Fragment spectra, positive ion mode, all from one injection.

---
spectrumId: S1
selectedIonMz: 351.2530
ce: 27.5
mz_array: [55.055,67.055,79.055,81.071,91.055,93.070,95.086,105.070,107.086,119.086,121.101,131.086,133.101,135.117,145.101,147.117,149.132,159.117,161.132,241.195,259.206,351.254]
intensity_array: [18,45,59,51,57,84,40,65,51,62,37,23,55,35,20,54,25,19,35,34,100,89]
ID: A weak lead: MG 18:4, C21H34O4, [M+H]+. Estimated probability 0.69.
Assigned peaks: m/z 351.254 precursor; m/z 259.206 C18H27O+; m/z 241.195 C18H25+; m/z 161.132 C12H17+; m/z 159.117 C12H15+; m/z 149.132 C11H17+; m/z 147.117 C11H15+; m/z 145.101 C11H13+; m/z 135.117 C10H15+; m/z 133.101 C10H13+; m/z 131.086 C10H11+; m/z 121.101 C9H13+; m/z 119.086 C9H11+; m/z 107.086 C8H11+; m/z 105.070 C8H9+; m/z 95.086 C7H11+; m/z 93.070 C7H9+; m/z 91.055 C7H7+; m/z 81.071 C6H9+; m/z 79.055 C6H7+; m/z 67.055 C5H7+; m/z 55.055 C4H7+

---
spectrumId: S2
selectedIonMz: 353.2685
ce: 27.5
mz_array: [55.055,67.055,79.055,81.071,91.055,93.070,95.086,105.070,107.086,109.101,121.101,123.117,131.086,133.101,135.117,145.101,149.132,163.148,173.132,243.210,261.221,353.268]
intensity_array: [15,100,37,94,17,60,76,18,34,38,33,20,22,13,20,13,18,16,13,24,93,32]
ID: A weak lead: MG 18:3, C21H36O4, [M+H]+. Estimated probability 0.57.
Assigned peaks: m/z 353.268 precursor; m/z 261.221 C18H29O+; m/z 173.132 C13H17+; m/z 163.148 C12H19+; m/z 149.132 C11H17+; m/z 145.101 C11H13+; m/z 135.117 C10H15+; m/z 133.101 C10H13+; m/z 131.086 C10H11+; m/z 123.117 C9H15+; m/z 121.101 C9H13+; m/z 109.101 C8H13+; m/z 107.086 C8H11+; m/z 105.070 C8H9+; m/z 95.086 C7H11+; m/z 93.070 C7H9+; m/z 91.055 C7H7+; m/z 81.071 C6H9+; m/z 79.055 C6H7+; m/z 67.055 C5H7+; m/z 55.055 C4H7+

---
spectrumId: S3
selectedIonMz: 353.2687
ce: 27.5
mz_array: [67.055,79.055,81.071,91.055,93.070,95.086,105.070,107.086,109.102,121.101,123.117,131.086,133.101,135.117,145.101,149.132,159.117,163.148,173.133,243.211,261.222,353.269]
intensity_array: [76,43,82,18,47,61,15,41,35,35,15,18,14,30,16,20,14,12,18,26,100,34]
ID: A weak lead: MG 18:3, C21H36O4, [M+H]+. Estimated probability 0.57.
Assigned peaks: m/z 353.269 precursor; m/z 261.222 C18H29O+; m/z 243.211 C18H27+; m/z 173.133 C13H17+; m/z 163.148 C12H19+; m/z 159.117 C12H15+; m/z 149.132 C11H17+; m/z 145.101 C11H13+; m/z 135.117 C10H15+; m/z 133.101 C10H13+; m/z 131.086 C10H11+; m/z 123.117 C9H15+; m/z 121.101 C9H13+; m/z 109.102 C8H13+; m/z 107.086 C8H11+; m/z 105.070 C8H9+; m/z 95.086 C7H11+; m/z 93.070 C7H9+; m/z 91.055 C7H7+; m/z 81.071 C6H9+; m/z 79.055 C6H7+; m/z 67.055 C5H7+

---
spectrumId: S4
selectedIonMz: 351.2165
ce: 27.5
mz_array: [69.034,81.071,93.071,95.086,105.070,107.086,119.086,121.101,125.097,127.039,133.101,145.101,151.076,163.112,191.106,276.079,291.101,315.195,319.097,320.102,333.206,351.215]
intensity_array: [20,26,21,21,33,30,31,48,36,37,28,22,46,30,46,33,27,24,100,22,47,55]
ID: Ion formula C20H31O5+; adduct and structure open. Estimated probability 1.00.
Assigned peaks: m/z 351.215 precursor; m/z 333.206 C20H29O4+; m/z 315.195 C20H27O3+; m/z 191.106 C12H15O2+; m/z 163.112 C11H15O+; m/z 151.076 C9H11O2+; m/z 145.101 C11H13+; m/z 133.101 C10H13+; m/z 127.039 C6H7O3+; m/z 125.097 C8H13O+; m/z 121.101 C9H13+; m/z 119.086 C9H11+; m/z 107.086 C8H11+; m/z 105.070 C8H9+; m/z 95.086 C7H11+; m/z 93.071 C7H9+; m/z 81.071 C6H9+; m/z 69.034 C4H5O+

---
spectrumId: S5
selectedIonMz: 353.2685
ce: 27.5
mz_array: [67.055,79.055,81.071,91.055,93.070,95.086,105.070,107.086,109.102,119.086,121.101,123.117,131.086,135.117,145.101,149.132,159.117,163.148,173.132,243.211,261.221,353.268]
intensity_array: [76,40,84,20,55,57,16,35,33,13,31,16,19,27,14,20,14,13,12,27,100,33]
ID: A weak lead: MG 18:3, C21H36O4, [M+H]+. Estimated probability 0.57.
Assigned peaks: m/z 353.268 precursor; m/z 261.221 C18H29O+; m/z 243.211 C18H27+; m/z 173.132 C13H17+; m/z 163.148 C12H19+; m/z 159.117 C12H15+; m/z 149.132 C11H17+; m/z 145.101 C11H13+; m/z 135.117 C10H15+; m/z 131.086 C10H11+; m/z 123.117 C9H15+; m/z 121.101 C9H13+; m/z 119.086 C9H11+; m/z 109.102 C8H13+; m/z 107.086 C8H11+; m/z 105.070 C8H9+; m/z 95.086 C7H11+; m/z 93.070 C7H9+; m/z 91.055 C7H7+; m/z 81.071 C6H9+; m/z 79.055 C6H7+; m/z 67.055 C5H7+

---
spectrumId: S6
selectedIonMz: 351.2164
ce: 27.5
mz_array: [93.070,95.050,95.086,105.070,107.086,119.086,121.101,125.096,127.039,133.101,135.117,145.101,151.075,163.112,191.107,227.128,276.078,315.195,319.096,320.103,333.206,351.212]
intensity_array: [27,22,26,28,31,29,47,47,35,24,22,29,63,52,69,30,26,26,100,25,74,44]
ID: Ion formula C20H31O5+; adduct and structure open. Estimated probability 1.00.
Assigned peaks: m/z 333.206 C20H29O4+; m/z 315.195 C20H27O3+; m/z 227.128 C12H19O4+; m/z 191.107 C12H15O2+; m/z 163.112 C11H15O+; m/z 151.075 C9H11O2+; m/z 145.101 C11H13+; m/z 135.117 C10H15+; m/z 133.101 C10H13+; m/z 127.039 C6H7O3+; m/z 125.096 C8H13O+; m/z 121.101 C9H13+; m/z 119.086 C9H11+; m/z 107.086 C8H11+; m/z 105.070 C8H9+; m/z 95.086 C7H11+; m/z 95.050 C6H7O+; m/z 93.070 C7H9+

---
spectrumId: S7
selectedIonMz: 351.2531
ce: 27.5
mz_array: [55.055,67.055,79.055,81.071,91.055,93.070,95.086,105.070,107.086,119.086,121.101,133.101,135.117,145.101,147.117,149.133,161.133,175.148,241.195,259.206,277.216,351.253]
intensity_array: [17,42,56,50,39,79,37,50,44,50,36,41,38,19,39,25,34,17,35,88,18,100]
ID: Ion C21H35O4+, likely [M+H]+ of C21H34O4; structure open. Estimated probability 0.93.
Assigned peaks: m/z 351.253 precursor; m/z 277.216 C18H29O2+; m/z 259.206 C18H27O+; m/z 241.195 C18H25+; m/z 175.148 C13H19+; m/z 161.133 C12H17+; m/z 149.133 C11H17+; m/z 147.117 C11H15+; m/z 145.101 C11H13+; m/z 135.117 C10H15+; m/z 133.101 C10H13+; m/z 121.101 C9H13+; m/z 119.086 C9H11+; m/z 107.086 C8H11+; m/z 105.070 C8H9+; m/z 95.086 C7H11+; m/z 93.070 C7H9+; m/z 91.055 C7H7+; m/z 81.071 C6H9+; m/z 79.055 C6H7+; m/z 67.055 C5H7+; m/z 55.055 C4H7+

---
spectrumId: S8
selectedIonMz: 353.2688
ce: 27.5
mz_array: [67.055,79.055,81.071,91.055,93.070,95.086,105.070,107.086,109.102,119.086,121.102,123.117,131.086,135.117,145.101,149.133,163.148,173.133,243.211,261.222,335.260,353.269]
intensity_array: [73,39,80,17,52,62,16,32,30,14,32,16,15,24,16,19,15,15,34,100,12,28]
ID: A weak lead: MG 18:3, C21H36O4, [M+H]+. Estimated probability 0.57.
Assigned peaks: m/z 353.269 precursor; m/z 261.222 C18H29O+; m/z 243.211 C18H27+; m/z 173.133 C13H17+; m/z 163.148 C12H19+; m/z 149.133 C11H17+; m/z 145.101 C11H13+; m/z 135.117 C10H15+; m/z 131.086 C10H11+; m/z 123.117 C9H15+; m/z 121.102 C9H13+; m/z 119.086 C9H11+; m/z 109.102 C8H13+; m/z 107.086 C8H11+; m/z 105.070 C8H9+; m/z 95.086 C7H11+; m/z 93.070 C7H9+; m/z 91.055 C7H7+; m/z 81.071 C6H9+; m/z 79.055 C6H7+; m/z 67.055 C5H7+

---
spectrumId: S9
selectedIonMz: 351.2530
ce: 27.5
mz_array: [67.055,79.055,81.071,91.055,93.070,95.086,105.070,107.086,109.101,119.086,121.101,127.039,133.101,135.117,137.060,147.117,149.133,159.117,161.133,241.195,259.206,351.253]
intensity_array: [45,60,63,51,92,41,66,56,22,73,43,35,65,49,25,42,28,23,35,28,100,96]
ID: A weak lead: MG 18:4, C21H34O4, [M+H]+. Estimated probability 0.68.
Assigned peaks: m/z 351.253 precursor; m/z 259.206 C18H27O+; m/z 241.195 C18H25+; m/z 161.133 C12H17+; m/z 159.117 C12H15+; m/z 149.133 C11H17+; m/z 147.117 C11H15+; m/z 137.060 C8H9O2+; m/z 135.117 C10H15+; m/z 133.101 C10H13+; m/z 127.039 C6H7O3+; m/z 121.101 C9H13+; m/z 119.086 C9H11+; m/z 109.101 C8H13+; m/z 107.086 C8H11+; m/z 105.070 C8H9+; m/z 95.086 C7H11+; m/z 93.070 C7H9+; m/z 91.055 C7H7+; m/z 81.071 C6H9+; m/z 79.055 C6H7+; m/z 67.055 C5H7+

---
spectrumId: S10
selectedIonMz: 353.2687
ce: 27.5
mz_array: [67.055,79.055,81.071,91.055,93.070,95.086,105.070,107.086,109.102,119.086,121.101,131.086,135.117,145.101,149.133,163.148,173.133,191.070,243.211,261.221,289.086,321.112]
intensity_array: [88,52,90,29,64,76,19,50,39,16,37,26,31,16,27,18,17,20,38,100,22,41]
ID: A weak lead: MG 18:3, C21H36O4, [M+H]+. Estimated probability 0.57.
Assigned peaks: m/z 261.221 C18H29O+; m/z 243.211 C18H27+; m/z 173.133 C13H17+; m/z 163.148 C12H19+; m/z 149.133 C11H17+; m/z 145.101 C11H13+; m/z 135.117 C10H15+; m/z 131.086 C10H11+; m/z 121.101 C9H13+; m/z 119.086 C9H11+; m/z 109.102 C8H13+; m/z 107.086 C8H11+; m/z 105.070 C8H9+; m/z 95.086 C7H11+; m/z 93.070 C7H9+; m/z 91.055 C7H7+; m/z 81.071 C6H9+; m/z 79.055 C6H7+; m/z 67.055 C5H7+

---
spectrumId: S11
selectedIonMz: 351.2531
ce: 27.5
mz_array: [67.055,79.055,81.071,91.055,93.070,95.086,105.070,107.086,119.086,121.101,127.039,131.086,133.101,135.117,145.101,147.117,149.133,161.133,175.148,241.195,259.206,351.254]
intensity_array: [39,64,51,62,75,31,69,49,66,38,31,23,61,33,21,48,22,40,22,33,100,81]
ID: Ion C21H35O4+, likely [M+H]+ of C21H34O4; structure open. Estimated probability 0.93.
Assigned peaks: m/z 351.254 precursor; m/z 259.206 C18H27O+; m/z 241.195 C18H25+; m/z 175.148 C13H19+; m/z 161.133 C12H17+; m/z 149.133 C11H17+; m/z 147.117 C11H15+; m/z 145.101 C11H13+; m/z 135.117 C10H15+; m/z 133.101 C10H13+; m/z 131.086 C10H11+; m/z 127.039 C6H7O3+; m/z 121.101 C9H13+; m/z 119.086 C9H11+; m/z 107.086 C8H11+; m/z 105.070 C8H9+; m/z 95.086 C7H11+; m/z 93.070 C7H9+; m/z 91.055 C7H7+; m/z 81.071 C6H9+; m/z 79.055 C6H7+; m/z 67.055 C5H7+

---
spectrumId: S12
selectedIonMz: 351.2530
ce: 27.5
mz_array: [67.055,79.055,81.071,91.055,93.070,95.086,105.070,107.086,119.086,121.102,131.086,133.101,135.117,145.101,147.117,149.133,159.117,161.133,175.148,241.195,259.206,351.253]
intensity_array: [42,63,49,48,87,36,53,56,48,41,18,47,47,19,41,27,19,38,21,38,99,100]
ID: Ion C21H35O4+, likely [M+H]+ of C21H34O4; structure open. Estimated probability 0.93.
Assigned peaks: m/z 351.253 precursor; m/z 259.206 C18H27O+; m/z 241.195 C18H25+; m/z 175.148 C13H19+; m/z 161.133 C12H17+; m/z 159.117 C12H15+; m/z 149.133 C11H17+; m/z 147.117 C11H15+; m/z 145.101 C11H13+; m/z 135.117 C10H15+; m/z 133.101 C10H13+; m/z 131.086 C10H11+; m/z 121.102 C9H13+; m/z 119.086 C9H11+; m/z 107.086 C8H11+; m/z 105.070 C8H9+; m/z 95.086 C7H11+; m/z 93.070 C7H9+; m/z 91.055 C7H7+; m/z 81.071 C6H9+; m/z 79.055 C6H7+; m/z 67.055 C5H7+

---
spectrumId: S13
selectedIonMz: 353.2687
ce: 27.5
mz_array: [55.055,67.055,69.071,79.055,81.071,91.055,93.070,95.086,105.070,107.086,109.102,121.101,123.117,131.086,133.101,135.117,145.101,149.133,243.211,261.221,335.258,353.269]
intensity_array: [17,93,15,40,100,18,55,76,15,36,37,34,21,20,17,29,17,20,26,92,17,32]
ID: A weak lead: MG 18:3, C21H36O4, [M+H]+. Estimated probability 0.57.
Assigned peaks: m/z 353.269 precursor; m/z 335.258 C21H35O3+; m/z 261.221 C18H29O+; m/z 243.211 C18H27+; m/z 149.133 C11H17+; m/z 145.101 C11H13+; m/z 135.117 C10H15+; m/z 133.101 C10H13+; m/z 131.086 C10H11+; m/z 123.117 C9H15+; m/z 121.101 C9H13+; m/z 109.102 C8H13+; m/z 107.086 C8H11+; m/z 105.070 C8H9+; m/z 95.086 C7H11+; m/z 93.070 C7H9+; m/z 91.055 C7H7+; m/z 81.071 C6H9+; m/z 79.055 C6H7+; m/z 69.071 C5H9+; m/z 67.055 C5H7+; m/z 55.055 C4H7+

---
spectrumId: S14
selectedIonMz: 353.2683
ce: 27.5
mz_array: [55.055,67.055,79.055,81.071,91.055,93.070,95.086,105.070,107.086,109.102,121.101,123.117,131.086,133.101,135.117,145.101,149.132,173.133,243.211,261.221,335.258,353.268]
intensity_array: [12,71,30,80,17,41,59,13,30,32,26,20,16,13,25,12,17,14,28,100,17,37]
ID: A weak lead: MG 18:3, C21H36O4, [M+H]+. Estimated probability 0.57.
Assigned peaks: m/z 353.268 precursor; m/z 261.221 C18H29O+; m/z 243.211 C18H27+; m/z 173.133 C13H17+; m/z 149.132 C11H17+; m/z 145.101 C11H13+; m/z 135.117 C10H15+; m/z 133.101 C10H13+; m/z 131.086 C10H11+; m/z 123.117 C9H15+; m/z 121.101 C9H13+; m/z 109.102 C8H13+; m/z 107.086 C8H11+; m/z 105.070 C8H9+; m/z 95.086 C7H11+; m/z 93.070 C7H9+; m/z 91.055 C7H7+; m/z 81.071 C6H9+; m/z 79.055 C6H7+; m/z 67.055 C5H7+; m/z 55.055 C4H7+

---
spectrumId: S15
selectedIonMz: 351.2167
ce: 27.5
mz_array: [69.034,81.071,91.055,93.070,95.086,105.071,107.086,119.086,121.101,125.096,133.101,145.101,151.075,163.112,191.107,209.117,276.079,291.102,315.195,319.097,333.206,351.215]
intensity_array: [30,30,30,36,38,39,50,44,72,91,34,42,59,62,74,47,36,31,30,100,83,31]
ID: Ion formula C20H31O5+; adduct and structure open. Estimated probability 1.00.
Assigned peaks: m/z 351.215 precursor; m/z 333.206 C20H29O4+; m/z 209.117 C12H17O3+; m/z 191.107 C12H15O2+; m/z 163.112 C11H15O+; m/z 151.075 C9H11O2+; m/z 145.101 C11H13+; m/z 133.101 C10H13+; m/z 125.096 C8H13O+; m/z 121.101 C9H13+; m/z 119.086 C9H11+; m/z 107.086 C8H11+; m/z 105.071 C8H9+; m/z 95.086 C7H11+; m/z 93.070 C7H9+; m/z 91.055 C7H7+; m/z 81.071 C6H9+; m/z 69.034 C4H5O+

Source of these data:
Organism listed for the study: Solidago canadensis
Mass spectrometer: Q Exactive
Study: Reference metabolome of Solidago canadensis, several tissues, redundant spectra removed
